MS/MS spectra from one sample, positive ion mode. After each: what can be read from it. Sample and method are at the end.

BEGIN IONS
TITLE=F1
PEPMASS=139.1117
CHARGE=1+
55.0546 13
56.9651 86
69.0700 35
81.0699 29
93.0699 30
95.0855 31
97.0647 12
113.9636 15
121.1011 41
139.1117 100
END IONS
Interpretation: Composition C9H15O+; not identified further. Estimated probability 1.00. tR 12.4 min.
Peak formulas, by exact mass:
- 55.0546 C4H7+ (loss of C5H8O)
- 69.0700 C5H9+ (loss of C4H6O)
- 81.0699 C6H9+ (loss of C3H6O)
- 93.0699 C7H9+ (loss of C2H6O)
- 95.0855 C7H11+ (loss of C2H4O)
- 97.0647 C6H9O+ (loss of C3H6)
- 121.1011 C9H13+ (loss of H2O)
- 139.1117 precursor
Possible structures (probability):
- Trans,cis-2,6-Nonadienal, CCC=CCCC=CC=O as [M+H]+: 0.10
- 4-Hydroxynonenal, CCCCCC(O)C=CC=O as [M+H-H2O]+: 0.05
- 2-prop-2-enylcyclohexan-1-one, C=CCC1CCCCC1=O as [M+H]+: 0.03
- not listed: 0.82

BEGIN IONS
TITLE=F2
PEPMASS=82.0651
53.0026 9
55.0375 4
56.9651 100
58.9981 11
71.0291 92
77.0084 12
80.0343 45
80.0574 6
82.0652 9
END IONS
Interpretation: Composition C5H8N+; not identified further. This ion alone may not settle the call. Much of the strong signal is not assigned to this ion. tR 12.4 min.

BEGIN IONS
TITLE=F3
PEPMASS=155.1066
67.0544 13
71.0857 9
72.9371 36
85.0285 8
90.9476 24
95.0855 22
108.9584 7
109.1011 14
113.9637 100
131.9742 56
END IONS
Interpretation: C9H15O2+; most likely C9H14O2 as [M+H]+. No structure assigned. Much of the strong signal is not assigned to this ion. tR 12.4 min.

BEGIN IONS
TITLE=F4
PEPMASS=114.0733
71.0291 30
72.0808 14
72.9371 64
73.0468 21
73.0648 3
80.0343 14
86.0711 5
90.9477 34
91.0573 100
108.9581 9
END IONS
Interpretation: Unknown. tR 12.4 min.

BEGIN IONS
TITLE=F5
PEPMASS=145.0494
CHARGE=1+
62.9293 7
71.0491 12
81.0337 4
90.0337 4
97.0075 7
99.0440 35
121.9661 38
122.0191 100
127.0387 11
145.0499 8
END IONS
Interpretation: Composition C6H9O4+; not identified further. Possibly formed in the source. Much of the strong signal is not assigned to this ion. tR 12.4 min.

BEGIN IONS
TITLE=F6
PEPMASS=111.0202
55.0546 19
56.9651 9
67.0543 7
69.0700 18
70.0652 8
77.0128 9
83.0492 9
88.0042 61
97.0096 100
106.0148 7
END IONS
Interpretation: No annotation. tR 12.4 min.

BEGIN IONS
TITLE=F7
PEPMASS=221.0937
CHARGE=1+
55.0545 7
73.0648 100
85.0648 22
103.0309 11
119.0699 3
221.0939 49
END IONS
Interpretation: Best ion formula, uncertain: C11H18KO2+. This ion alone may not settle the call. Estimated probability 0.73. tR 12.4 min.
Peak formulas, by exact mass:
- 55.0545 C4H7+ (loss of C7H11KO2)
- 73.0648 C4H9O+ (loss of C7H9KO)
- 85.0648 C5H9O+ (loss of C6H9KO)
- 221.0939 precursor

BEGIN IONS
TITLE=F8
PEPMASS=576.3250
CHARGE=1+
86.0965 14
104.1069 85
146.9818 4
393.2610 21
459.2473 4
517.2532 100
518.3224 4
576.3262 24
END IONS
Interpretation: C26H52NNaO9P+; most likely C26H52NO9P as [M+Na]+. No structure assigned. Class: Glycerophospholipids. Estimated probability 0.98. tR 12.4 min.
Peak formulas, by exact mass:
- 86.0965 C5H12N+
- 104.1069 C5H14NO+
- 393.2610 C21H38NaO5+ (loss of C5H14NO4P)
- 459.2473 C21H41NaO7P+ (loss of C5H11NO2)
- 517.2532 C23H43NaO9P+ (loss of C3H9N)
- 576.3262 precursor
Possible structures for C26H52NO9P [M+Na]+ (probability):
- CC(=O)OC(COCCCCCCCCCCCCCCCC(=O)O)COP(=O)([O-])OCC[N+](C)(C)C: 0.06
- not listed: 0.94

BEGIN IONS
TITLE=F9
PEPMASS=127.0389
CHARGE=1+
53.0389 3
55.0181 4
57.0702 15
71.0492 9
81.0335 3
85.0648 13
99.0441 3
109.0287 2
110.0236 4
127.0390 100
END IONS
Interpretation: Composition C6H7O3+; not identified further. tR 12.5 min.

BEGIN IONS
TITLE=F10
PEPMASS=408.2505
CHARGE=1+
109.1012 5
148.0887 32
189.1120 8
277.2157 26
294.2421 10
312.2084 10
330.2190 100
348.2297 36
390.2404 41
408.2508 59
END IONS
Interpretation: Ranked ion formulas (unconfirmed): C19H39NO6P+ (100% of fragment height); C24H35NNaO3+ (100% of fragment height). If right, neutral C19H38NO6P, [M+H]+. Assuming C19H39NO6P+: assigned ions: 390.2404 C19H37NO5P+, 348.2297 C17H35NO4P+, 330.2190 C17H33NO3P+, 294.2421 C18H32NO2+, 277.2157 C18H29O2+, 109.1012 C8H13+. Neutral losses: H2O to 390.2404, C2H4O2 to 348.2297. tR 12.5 min.

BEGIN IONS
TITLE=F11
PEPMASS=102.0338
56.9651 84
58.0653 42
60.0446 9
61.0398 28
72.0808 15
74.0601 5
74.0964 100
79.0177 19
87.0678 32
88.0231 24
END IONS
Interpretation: No annotation. tR 12.5 min.

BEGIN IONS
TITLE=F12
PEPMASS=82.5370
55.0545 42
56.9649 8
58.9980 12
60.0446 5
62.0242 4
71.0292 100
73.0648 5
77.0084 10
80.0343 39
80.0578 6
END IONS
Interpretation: Unassigned. tR 12.5 min.

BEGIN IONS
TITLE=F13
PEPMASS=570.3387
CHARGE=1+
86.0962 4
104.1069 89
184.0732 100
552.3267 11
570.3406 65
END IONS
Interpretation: A weak lead: LPC 18:1;O3, C26H52NO10P, [M+H]+. Estimated probability 0.94. tR 12.5 min.
Peak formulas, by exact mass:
- 104.1069 C5H14NO+
- 184.0732 C5H15NO4P+
- 570.3406 precursor

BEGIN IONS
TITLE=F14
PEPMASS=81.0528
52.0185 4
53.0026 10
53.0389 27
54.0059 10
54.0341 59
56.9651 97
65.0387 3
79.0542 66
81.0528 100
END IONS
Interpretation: Unassigned. tR 12.5 min.

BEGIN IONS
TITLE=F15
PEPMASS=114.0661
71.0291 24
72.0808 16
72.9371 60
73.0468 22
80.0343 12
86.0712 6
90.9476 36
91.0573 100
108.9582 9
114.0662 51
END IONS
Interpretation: Best ion formula, uncertain: C4H8N3O+. The call may need more than this one scan. Much of the strong signal is not assigned to this ion. tR 12.5 min.

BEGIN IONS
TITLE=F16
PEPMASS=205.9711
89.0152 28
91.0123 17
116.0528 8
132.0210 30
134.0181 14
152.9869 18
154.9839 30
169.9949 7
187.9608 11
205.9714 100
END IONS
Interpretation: Composition C5H9Cl3NO+; not identified further. The selected precursor is its M+2 isotope peak. tR 12.6 min.

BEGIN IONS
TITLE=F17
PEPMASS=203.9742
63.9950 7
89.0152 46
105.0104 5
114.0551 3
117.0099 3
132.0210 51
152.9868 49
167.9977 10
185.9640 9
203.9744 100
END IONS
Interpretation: C5H9Cl3NO+; most likely C5H8Cl3NO as [M+H]+. No structure assigned. Estimated probability 0.80. tR 12.6 min.
Peak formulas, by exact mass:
- 63.9950 CH3ClN+ (loss of C4H6Cl2O)
- 89.0152 C4H6Cl+ (loss of CH3Cl2NO)
- 105.0104 C4H6ClO+ (loss of CH3Cl2N)
- 152.9868 C5H7Cl2O+ (loss of H2ClN)
- 167.9977 C5H8Cl2NO+ (loss of HCl)
- 185.9640 C5H7Cl3N+ (loss of H2O)
- 203.9744 precursor

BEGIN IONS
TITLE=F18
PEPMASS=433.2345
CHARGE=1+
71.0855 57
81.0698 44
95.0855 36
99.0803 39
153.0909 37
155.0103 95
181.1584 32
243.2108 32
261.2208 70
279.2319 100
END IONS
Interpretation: Best ion formula, uncertain: C21H38O7P+. This ion alone may not settle the call. Estimated probability 0.63. tR 12.6 min.
Peak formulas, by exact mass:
- 71.0855 C5H11+
- 81.0698 C6H9+
- 95.0855 C7H11+
- 99.0803 C6H11O+
- 153.0909 C9H13O2+
- 155.0103 C3H8O5P+
- 181.1584 C12H21O+
- 243.2108 C18H27+ (loss of C3H11O7P)
- 261.2208 C18H29O+ (loss of C3H9O6P)
- 279.2319 C18H31O2+ (loss of C3H7O5P)

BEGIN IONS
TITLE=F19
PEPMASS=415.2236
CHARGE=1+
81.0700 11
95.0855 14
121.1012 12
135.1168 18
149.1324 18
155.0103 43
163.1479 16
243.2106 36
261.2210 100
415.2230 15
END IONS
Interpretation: Ranked ion formulas (unconfirmed): C21H36O6P+ (97% of fragment height); C26H32NaO3+ (97% of fragment height). Assuming C21H36O6P+: fragment formulas: 261.2210 C18H29O+, 243.2106 C18H27+, 163.1479 C12H19+, 155.0103 C3H8O5P+, 149.1324 C11H17+, 135.1168 C10H15+, 121.1012 C9H13+, 95.0855 C7H11+, 81.0700 C6H9+. tR 12.6 min.

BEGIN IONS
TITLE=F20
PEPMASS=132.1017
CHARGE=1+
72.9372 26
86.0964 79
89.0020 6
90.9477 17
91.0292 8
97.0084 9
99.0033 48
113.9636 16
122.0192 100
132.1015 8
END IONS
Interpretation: C6H14NO2+; most likely C6H13NO2 as [M+H]+. No structure assigned. Much of the strong signal is not assigned to this ion. tR 12.6 min.

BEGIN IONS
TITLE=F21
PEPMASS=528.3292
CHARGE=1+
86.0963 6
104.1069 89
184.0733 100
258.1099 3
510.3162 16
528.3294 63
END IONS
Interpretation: A weak lead: LPC 16:0;O2, C24H50NO9P, [M+H]+. Estimated probability 0.87. tR 12.6 min.
Peak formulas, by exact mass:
- 86.0963 C5H12N+
- 104.1069 C5H14NO+
- 184.0733 C5H15NO4P+
- 528.3294 precursor

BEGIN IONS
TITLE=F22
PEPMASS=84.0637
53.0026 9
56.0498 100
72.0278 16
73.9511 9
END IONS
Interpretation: C4H7N2+; most likely C4H6N2 as [M+H]+. No structure assigned. The selected precursor is its M+1 isotope peak. Estimated probability 0.75. tR 12.7 min.

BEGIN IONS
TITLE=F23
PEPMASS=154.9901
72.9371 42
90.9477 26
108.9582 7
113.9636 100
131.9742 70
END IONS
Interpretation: Reads as inorganic or metal-containing ion. Estimated probability 0.80. tR 12.7 min.

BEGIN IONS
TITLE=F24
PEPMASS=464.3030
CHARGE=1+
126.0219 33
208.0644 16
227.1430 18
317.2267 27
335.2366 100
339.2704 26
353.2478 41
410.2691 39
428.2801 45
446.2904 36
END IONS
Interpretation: No annotation. tR 12.7 min.

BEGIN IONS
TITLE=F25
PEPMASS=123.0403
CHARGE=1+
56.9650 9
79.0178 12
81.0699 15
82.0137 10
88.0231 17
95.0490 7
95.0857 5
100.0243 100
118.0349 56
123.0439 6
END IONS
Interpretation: Likely magnesium adduct ion: MgC4H7N2O+. Estimated probability 0.92. tR 12.7 min.

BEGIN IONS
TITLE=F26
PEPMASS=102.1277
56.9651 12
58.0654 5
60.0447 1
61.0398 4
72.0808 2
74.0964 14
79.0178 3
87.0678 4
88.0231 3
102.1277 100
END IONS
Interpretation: [M+H]+ of C6H15N, probably Triethylamine, CCN(CC)CC. tR 12.7 min.

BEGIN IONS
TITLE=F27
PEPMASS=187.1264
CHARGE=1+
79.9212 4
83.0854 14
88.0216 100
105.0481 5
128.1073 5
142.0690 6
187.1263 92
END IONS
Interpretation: [M+H]+ of C9H18N2S, probably 3-cyclohexyl-1,1-dimethylthiourea, CN(C)C(=S)NC1CCCCC1. Estimated probability 0.75. tR 12.7 min.
Peak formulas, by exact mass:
- 83.0854 C6H11+ (*C1CCCCC1)
- 88.0216 C3H6NS+ (loss of C6H13N)
- 105.0481 C3H9N2S+ (loss of C6H10)
- 142.0690 C7H12NS+ (loss of C2H7N)
- 187.1263 precursor
Possible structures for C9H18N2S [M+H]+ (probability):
- 3-cyclohexyl-1,1-dimethylthiourea, CN(C)C(=S)NC1CCCCC1: 0.75
- not listed: 0.25

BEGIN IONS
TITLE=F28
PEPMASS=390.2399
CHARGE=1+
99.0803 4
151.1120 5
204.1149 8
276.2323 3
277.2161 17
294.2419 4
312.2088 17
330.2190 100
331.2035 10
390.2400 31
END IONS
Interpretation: Ranked ion formulas (unconfirmed): C19H37NO5P+ (87% of fragment height). Neutral losses: C2H4O2 to 330.2190. Small ions: 151.1120 C10H15O+. tR 12.8 min.

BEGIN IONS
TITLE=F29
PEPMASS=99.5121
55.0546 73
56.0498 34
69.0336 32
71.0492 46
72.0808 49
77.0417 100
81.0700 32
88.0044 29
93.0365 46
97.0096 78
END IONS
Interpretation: Unknown. tR 12.8 min.

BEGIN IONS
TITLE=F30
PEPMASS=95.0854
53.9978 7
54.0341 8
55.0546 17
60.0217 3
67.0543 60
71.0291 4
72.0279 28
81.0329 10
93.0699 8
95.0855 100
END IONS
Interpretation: Best ion formula, uncertain: C7H11+. Possibly formed in the source. Estimated probability 0.90. tR 12.8 min.
Peak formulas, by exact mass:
- 55.0546 C4H7+ (loss of C3H4)
- 67.0543 C5H7+ (loss of C2H4)
- 95.0855 precursor

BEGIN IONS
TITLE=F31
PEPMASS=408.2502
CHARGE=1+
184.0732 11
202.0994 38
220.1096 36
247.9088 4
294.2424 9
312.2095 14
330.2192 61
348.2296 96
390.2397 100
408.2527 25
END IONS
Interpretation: Ranked ion formulas (unconfirmed): C19H39NO6P+ (96% of fragment height); C24H35NNaO3+ (89% of fragment height). If right, neutral C19H38NO6P, [M+H]+. Assuming C19H39NO6P+: fragments: 390.2397 C19H37NO5P+, 348.2296 C17H35NO4P+, 330.2192 C17H33NO3P+, 294.2424 C18H32NO2+, 220.1096 C9H19NO3P+, 184.0732 C5H15NO4P+. Neutral losses: H2O to 390.2397, C2H4O2 to 348.2296. tR 12.9 min.

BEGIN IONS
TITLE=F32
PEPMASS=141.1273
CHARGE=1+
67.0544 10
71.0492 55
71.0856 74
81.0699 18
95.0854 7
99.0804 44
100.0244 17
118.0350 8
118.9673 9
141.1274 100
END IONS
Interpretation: C9H17O+; most likely C9H16O as [M+H]+. No structure assigned. Estimated probability 0.74. tR 12.9 min.
Peak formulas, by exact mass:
- 67.0544 C5H7+ (loss of C4H10O)
- 71.0492 C4H7O+ (loss of C5H10)
- 71.0856 C5H11+ (loss of C4H6O)
- 81.0699 C6H9+ (loss of C3H8O)
- 95.0854 C7H11+ (loss of C2H6O)
- 99.0804 C6H11O+ (loss of C3H6)
- 141.1274 precursor

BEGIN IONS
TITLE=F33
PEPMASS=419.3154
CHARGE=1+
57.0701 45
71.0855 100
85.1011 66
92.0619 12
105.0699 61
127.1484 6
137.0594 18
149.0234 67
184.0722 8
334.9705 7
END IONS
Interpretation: C26H43O4+; most likely C26H42O4 as [M+H]+. No structure assigned. Class: Benzene and substituted derivatives. Estimated probability 0.93. tR 12.9 min.
Peak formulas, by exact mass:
- 57.0701 C4H9+
- 71.0855 C5H11+
- 85.1011 C6H13+
- 92.0619 C7H8+•
- 105.0699 C8H9+
- 127.1484 C9H19+
- 137.0594 C8H9O2+
- 149.0234 C8H5O3+
Possible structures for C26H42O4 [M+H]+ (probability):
- Diisononyl phthalate, CC(C)CCCCCCOC(=O)c1ccccc1C(=O)OCCCCCCC(C)C: 0.30
- Bis(3,5,5-trimethylhexyl) phthalate, CC(CCOC(=O)c1ccccc1C(=O)OCCC(C)CC(C)(C)C)CC(C)(C)C: 0.04
- not listed: 0.66

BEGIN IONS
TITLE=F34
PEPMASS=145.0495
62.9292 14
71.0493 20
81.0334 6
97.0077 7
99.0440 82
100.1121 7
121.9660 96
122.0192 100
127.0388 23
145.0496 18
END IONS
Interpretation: Composition C6H9O4+; not identified further. Much of the strong signal is not assigned to this ion. tR 13.0 min.

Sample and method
Sample origin: Homo sapiens
Method: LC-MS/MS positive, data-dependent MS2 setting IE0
Material: serum (reference material SRM 909c)
Data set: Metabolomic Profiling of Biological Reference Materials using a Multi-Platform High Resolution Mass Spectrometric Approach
